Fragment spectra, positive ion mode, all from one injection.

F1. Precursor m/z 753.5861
strong (>30%): 184.073 694.506 753.582 [C41H83N2NaO6P+ precursor]
medium (5-30%): 125.129 570.514 231.125 185.074 186.080 248.211 124.997 [C2H2N2NaO3+] 573.484 204.102 [C12H14NO2+] 709.371 121.096 [C4H13N2O2+] 130.086 [C6H12NO2+] 389.297 204.045 330.271
Annotation: Ion formula probably C41H83N2NaO6P+. This ion alone may not settle the call. Confidence 0.50. It comes off at 573 s.

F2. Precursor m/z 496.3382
strong (>30%): 184.074
medium (5-30%): 84.080 [C5H10N+] 325.166 183.995 382.169 403.825 399.172 104.103 216.979 338.278 107.048 [C7H7O+] 110.977 214.873 469.245 285.093 496.332 125.000 [C2H6O4P+] 437.215
Annotation: Ion formula probably C24H51NO7P+. Confidence 0.87. It comes off at 386 s.

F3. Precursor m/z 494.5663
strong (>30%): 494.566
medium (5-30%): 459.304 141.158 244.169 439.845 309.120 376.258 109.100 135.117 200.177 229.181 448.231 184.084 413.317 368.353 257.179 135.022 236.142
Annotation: Ion formula probably C34H72N+. This scan alone may not settle the call. It comes off at 477 s.

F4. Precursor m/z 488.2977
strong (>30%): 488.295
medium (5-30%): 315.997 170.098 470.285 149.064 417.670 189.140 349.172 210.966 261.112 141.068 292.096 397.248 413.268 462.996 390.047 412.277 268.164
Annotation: Ion formula probably C26H43NNaO6+. It comes off at 285 s.

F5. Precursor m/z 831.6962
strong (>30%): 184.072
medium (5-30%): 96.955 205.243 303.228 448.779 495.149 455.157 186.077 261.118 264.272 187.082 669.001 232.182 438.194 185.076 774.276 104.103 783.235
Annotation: Ion formula probably C47H96N2O7P+. It comes off at 379 s.

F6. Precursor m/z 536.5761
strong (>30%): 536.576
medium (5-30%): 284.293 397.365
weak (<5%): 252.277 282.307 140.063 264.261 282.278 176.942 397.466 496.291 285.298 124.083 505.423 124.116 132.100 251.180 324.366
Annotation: Ion formula probably C36H74NO+. This scan alone may not settle the call. It comes off at 550 s.

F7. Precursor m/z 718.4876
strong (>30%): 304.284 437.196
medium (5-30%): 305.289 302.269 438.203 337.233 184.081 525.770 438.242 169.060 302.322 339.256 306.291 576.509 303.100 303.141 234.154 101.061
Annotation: Low-mass fragments fit 169.060 C7H9N2O3+. It comes off at 359 s.

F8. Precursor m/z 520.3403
strong (>30%): 184.072
medium (5-30%): 104.109 119.081 125.132 [C9H17+] 339.295 267.074 80.972 252.163 453.164 103.121 177.101 45.027 337.222 109.073 338.276 125.002 139.071 384.964
Annotation: A weak lead: LPC 18:2, C26H50NO7P, [M+H]+. Confidence 0.58. It comes off at 368 s.

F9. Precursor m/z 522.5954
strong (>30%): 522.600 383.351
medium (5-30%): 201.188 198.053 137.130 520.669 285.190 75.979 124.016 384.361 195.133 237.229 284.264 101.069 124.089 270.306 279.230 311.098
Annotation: Ion formula probably C36H76N+. This scan alone may not settle the call. Some main peaks are unassigned, so the spectrum may be mixed. It comes off at 509 s.

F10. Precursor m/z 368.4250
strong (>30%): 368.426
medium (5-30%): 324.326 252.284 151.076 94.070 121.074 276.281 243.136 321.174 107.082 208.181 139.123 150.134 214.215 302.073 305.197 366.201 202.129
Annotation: Ion formula probably C25H54N+. It comes off at 715 s.

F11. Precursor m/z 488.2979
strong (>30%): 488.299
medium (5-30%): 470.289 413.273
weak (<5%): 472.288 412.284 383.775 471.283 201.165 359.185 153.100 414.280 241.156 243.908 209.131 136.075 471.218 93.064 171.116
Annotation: Tentatively glycocholic acid, CC(CCC(=O)NCC(=O)O)C1CCC2C3C(O)CC4CC(O)CCC4(C)C3CC(O)C12C or a related isomer (C26H43NO6, [M+Na]+). It comes off at 302 s.

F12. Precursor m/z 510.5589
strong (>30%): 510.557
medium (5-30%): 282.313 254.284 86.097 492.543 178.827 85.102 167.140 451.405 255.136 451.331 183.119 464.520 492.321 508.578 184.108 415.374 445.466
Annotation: Ion formula probably C34H72NO+. This scan alone may not settle the call. Some main peaks are unassigned, so the spectrum may be mixed. It comes off at 515 s.

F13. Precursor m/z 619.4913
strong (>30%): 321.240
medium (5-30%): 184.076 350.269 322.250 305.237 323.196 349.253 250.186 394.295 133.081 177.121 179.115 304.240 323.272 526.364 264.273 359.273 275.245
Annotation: Ion formula probably C38H67O6+. This scan alone may not settle the call. It comes off at 474 s.

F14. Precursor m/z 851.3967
strong (>30%): 437.194 438.201
medium (5-30%): 439.202 437.343 [C30H45O2+] 184.078 383.397 416.222 417.081 613.856 493.946 119.082 140.064 262.166 437.293 565.202 [C29H34NaO10+] 751.060 839.000 138.055
Annotation: Ion formula probably C48H60NaO12+. This scan alone may not settle the call. Confidence 0.74. It comes off at 338 s.

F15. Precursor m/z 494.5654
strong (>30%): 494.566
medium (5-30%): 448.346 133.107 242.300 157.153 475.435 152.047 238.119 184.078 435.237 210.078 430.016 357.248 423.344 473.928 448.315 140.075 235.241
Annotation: Ion formula probably C34H72N+. This scan alone may not settle the call. It comes off at 497 s.

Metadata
Source given for the study: Pseudomonas aeruginosa group
Acquired on: maXis
Run details: setting: pH 6.5; health: cystic fibrosis; material: sputum culture in artificial CF medium
Study: WinCF pH Experiments
